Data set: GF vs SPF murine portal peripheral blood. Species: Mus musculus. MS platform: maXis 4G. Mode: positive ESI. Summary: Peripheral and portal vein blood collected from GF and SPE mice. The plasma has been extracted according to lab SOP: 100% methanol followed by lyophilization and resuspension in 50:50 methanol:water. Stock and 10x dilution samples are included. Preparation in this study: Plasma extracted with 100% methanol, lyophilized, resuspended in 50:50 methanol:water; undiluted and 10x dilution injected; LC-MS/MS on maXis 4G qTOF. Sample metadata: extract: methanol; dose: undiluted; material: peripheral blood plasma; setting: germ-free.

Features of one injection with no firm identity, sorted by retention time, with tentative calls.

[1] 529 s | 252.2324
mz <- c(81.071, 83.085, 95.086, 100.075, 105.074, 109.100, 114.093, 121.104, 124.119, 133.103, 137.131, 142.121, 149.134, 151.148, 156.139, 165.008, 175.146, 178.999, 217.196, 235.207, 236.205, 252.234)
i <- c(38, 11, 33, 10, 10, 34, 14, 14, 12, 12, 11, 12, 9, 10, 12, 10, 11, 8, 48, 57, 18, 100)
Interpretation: The ion is C16H30NO+.

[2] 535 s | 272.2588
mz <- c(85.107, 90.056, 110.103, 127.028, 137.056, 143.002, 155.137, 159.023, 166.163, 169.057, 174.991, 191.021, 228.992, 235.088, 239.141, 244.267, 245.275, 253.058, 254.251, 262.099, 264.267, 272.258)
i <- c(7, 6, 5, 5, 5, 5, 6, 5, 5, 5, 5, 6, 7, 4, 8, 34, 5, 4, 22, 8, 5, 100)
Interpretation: Neutral losses: H2O to 254.251. Low-mass fragments fit 90.056 C3H8NO2+. Formula: undetermined. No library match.

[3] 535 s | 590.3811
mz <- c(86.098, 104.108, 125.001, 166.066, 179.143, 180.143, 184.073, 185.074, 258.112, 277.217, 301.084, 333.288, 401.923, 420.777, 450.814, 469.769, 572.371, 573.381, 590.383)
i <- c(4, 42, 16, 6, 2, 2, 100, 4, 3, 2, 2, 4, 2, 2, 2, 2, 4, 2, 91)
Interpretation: Best ion formula, uncertain: C30H57NO8P+. This scan alone may not settle the call.

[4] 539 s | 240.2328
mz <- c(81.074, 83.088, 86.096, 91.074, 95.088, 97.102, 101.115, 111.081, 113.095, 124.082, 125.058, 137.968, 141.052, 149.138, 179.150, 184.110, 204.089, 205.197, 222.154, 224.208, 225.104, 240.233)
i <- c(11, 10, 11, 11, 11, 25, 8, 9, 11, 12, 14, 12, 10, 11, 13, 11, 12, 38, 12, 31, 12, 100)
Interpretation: Best ion formula, uncertain: C15H30NO+.

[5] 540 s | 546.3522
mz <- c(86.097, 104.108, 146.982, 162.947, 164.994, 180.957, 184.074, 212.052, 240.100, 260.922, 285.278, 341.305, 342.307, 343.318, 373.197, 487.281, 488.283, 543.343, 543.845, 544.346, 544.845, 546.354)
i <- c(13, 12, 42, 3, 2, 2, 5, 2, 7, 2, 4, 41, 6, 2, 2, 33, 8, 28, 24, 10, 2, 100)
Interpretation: Probably LPC 18:0, C26H54NO7P, as [M+Na]+.

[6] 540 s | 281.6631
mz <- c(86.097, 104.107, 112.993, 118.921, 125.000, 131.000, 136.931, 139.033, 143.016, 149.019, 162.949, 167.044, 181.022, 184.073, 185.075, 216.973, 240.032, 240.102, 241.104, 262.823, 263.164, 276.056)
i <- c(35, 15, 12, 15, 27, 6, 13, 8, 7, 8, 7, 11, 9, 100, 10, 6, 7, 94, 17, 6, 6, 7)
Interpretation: Formula: undetermined. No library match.

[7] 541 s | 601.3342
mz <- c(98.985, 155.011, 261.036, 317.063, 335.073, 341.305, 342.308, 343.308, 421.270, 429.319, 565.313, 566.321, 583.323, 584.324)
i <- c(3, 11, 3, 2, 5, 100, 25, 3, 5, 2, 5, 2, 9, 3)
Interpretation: Probably LPI 18:0, C27H53O12P, as [M+H]+.
Assigned peaks: 155.011 C3H8O5P+; 341.305 C21H41O3+

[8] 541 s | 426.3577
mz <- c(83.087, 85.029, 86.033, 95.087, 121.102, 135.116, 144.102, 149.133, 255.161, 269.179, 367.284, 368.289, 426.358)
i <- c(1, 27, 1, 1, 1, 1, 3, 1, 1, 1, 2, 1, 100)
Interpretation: The ion is C25H48NO4+. Class: Fatty Acyls. This scan alone may not settle the call.
Assigned peaks: 85.029 C4H5O2+; 144.102 C7H14NO2+; 426.358 C25H48NO4+ precursor

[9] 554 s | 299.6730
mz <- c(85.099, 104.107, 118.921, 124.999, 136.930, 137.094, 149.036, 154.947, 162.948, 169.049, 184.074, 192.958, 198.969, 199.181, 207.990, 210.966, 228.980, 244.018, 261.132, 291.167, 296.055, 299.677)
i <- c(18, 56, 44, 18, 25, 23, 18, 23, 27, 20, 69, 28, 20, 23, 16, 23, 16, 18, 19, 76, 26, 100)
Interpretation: Formula: undetermined. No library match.

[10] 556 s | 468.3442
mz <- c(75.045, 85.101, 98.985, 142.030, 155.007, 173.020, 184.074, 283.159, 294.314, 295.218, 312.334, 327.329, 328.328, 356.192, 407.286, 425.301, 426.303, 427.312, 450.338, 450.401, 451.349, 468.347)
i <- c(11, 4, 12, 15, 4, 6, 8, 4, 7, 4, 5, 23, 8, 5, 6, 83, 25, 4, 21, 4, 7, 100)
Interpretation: The ion is C23H51NO6P+. This scan alone may not settle the call.

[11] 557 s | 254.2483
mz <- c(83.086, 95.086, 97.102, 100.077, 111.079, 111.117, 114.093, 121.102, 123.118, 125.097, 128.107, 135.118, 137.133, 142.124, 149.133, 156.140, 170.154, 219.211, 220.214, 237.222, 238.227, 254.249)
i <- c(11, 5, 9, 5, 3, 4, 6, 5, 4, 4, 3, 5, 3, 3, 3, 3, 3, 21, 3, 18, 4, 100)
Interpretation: C16H32NO+; most likely C16H31NO as [M+H]+. No structure assigned.
Assigned peaks: 83.086 C6H11+ (loss of C10H21NO); 95.086 C7H11+ (loss of C9H21NO); 97.102 C7H13+ (loss of C9H19NO); 100.077 C5H10NO+ (loss of C11H22); 111.117 C8H15+ (loss of C8H17NO); 121.102 C9H13+ (loss of C7H19NO); 123.118 C9H15+ (loss of C7H17NO); 125.097 C8H13O+ (loss of C8H19N); 135.118 C10H15+ (loss of C6H17NO); 137.133 C10H17+ (loss of C6H15NO); 142.124 C8H16NO+ (loss of C8H16); 170.154 C10H20NO+ (loss of C6H12); 219.211 C16H27+ (loss of H2O + NH3); 237.222 C16H29O+ (loss of NH3); 254.249 C16H32NO+ precursor

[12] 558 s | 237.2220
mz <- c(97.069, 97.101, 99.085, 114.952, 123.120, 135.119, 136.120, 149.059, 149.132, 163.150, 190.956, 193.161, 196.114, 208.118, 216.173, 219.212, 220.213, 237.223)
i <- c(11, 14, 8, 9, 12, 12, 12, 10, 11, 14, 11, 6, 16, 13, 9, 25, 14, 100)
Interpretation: Best ion formula, uncertain: C16H29O+.

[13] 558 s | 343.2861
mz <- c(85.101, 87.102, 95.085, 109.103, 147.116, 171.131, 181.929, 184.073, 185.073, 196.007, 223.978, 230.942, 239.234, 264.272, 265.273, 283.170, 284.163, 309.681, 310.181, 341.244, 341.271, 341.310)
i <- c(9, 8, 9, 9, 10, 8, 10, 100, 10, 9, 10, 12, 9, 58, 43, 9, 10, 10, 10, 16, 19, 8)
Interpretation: Low-mass fragments fit 95.085 C7H11+. Formula: undetermined. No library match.

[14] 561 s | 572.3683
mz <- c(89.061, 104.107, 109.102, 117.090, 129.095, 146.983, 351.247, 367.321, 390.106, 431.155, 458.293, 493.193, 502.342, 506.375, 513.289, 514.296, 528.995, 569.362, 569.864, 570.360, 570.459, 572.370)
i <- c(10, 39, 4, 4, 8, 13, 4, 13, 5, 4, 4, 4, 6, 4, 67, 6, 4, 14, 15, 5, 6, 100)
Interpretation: The ion is C28H56NNaO7P+.

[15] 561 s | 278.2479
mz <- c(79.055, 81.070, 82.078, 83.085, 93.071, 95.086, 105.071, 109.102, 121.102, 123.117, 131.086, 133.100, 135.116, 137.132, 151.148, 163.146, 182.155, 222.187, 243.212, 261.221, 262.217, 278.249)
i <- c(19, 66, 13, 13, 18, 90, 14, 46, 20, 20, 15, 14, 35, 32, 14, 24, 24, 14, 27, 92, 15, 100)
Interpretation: The ion is C18H32NO+.
Assigned peaks: 79.055 C6H7+ (loss of C12H25NO); 81.070 C6H9+ (loss of C12H23NO); 93.071 C7H9+ (loss of C11H23NO); 95.086 C7H11+ (loss of C11H21NO); 109.102 C8H13+ (loss of C10H19NO); 121.102 C9H13+ (loss of C9H19NO); 123.117 C9H15+ (loss of C9H17NO); 131.086 C10H11+ (loss of C8H21NO); 151.148 C11H19+ (loss of C7H13NO); 182.155 C11H20NO+ (loss of C7H12); 222.187 C14H24NO+ (loss of C4H8); 243.212 C18H27+ (loss of H2O + NH3); 262.217 C17H28NO+ (loss of CH4); 278.249 C18H32NO+ precursor

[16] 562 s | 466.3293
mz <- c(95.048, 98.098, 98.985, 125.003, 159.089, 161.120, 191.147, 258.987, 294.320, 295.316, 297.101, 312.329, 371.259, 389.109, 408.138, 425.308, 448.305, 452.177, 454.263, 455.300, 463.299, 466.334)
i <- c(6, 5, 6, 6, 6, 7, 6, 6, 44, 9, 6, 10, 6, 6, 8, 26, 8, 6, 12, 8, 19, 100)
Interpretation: Best ion formula, uncertain: C23H49NO6P+.

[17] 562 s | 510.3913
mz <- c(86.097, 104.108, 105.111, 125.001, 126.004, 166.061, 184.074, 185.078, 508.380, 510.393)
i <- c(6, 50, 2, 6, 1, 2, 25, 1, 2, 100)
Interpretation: Probably LPC O-18:0, C26H56NO6P, as [M+H]+.
Assigned peaks: 86.097 C5H12N+; 104.108 C5H14NO+; 125.001 C2H6O4P+; 184.074 C5H15NO4P+; 510.393 C26H57NO6P+ precursor

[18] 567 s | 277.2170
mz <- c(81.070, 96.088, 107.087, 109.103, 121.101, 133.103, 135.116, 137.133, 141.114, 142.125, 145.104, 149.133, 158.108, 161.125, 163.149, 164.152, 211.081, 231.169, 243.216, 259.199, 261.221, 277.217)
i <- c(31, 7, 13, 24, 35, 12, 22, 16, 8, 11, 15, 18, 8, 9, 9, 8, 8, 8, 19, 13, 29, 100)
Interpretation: Best ion formula, uncertain: C18H29O2+.

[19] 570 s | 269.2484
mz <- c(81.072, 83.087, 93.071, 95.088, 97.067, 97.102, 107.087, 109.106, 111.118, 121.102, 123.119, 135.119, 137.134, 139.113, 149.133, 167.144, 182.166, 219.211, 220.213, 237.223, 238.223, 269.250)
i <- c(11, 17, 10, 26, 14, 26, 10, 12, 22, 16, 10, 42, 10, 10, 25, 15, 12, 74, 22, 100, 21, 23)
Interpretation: The ion is C17H33O2+.
Assigned peaks: 83.087 C6H11+ (loss of C11H22O2); 93.071 C7H9+ (loss of C10H24O2); 97.102 C7H13+ (loss of C10H20O2); 107.087 C8H11+ (loss of C9H22O2); 111.118 C8H15+ (loss of C9H18O2); 121.102 C9H13+ (loss of C8H20O2); 137.134 C10H17+ (loss of C7H16O2); 139.113 C9H15O+ (loss of C8H18O); 167.144 C11H19O+ (loss of C6H14O); 219.211 C16H27+ (loss of CH6O2); 237.223 C16H29O+ (loss of CH4O); 269.250 C17H33O2+ precursor

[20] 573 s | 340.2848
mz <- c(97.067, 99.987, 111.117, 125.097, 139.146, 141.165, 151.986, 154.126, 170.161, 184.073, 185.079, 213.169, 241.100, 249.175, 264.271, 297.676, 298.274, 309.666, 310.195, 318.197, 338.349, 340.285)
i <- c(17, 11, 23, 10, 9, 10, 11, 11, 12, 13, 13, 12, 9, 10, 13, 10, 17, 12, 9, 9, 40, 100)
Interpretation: Low-mass fragments fit 141.165 C10H21+, 111.117 C8H15+. Formula: undetermined. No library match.

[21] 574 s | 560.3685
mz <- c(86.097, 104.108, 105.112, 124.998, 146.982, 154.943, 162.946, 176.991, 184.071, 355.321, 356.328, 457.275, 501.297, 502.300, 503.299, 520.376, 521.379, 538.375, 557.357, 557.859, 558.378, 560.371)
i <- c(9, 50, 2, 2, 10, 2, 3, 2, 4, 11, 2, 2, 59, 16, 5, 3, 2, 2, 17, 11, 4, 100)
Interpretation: Probably LPC 19:0, C27H56NO7P, as [M+Na]+. This scan alone may not settle the call.
Assigned peaks: 86.097 C5H12N+; 104.108 C5H14NO+; 146.982 C2H5NaO4P+; 501.297 C24H47NaO7P+ (loss of C3H9N); 560.371 C27H56NNaO7P+ precursor

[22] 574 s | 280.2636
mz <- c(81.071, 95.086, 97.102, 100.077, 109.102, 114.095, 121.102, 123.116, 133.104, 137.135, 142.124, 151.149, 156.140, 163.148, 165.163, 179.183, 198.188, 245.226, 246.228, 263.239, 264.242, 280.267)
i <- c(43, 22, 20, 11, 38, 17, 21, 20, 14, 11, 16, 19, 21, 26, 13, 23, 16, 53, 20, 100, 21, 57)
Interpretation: Tentatively the lipid FA 18:2 amide (C18H33NO, [M+H]+).
Assigned peaks: 95.086 C7H11+ (loss of C11H23NO); 97.102 C7H13+ (loss of C11H21NO); 100.077 C5H10NO+ (loss of C13H24); 109.102 C8H13+ (loss of C10H21NO); 121.102 C9H13+ (loss of C9H21NO); 151.149 C11H19+ (loss of C7H15NO); 156.140 C9H18NO+ (loss of C9H16); 163.148 C12H19+ (loss of C6H15NO); 263.239 C18H31O+ (loss of NH3); 280.267 C18H34NO+ precursor
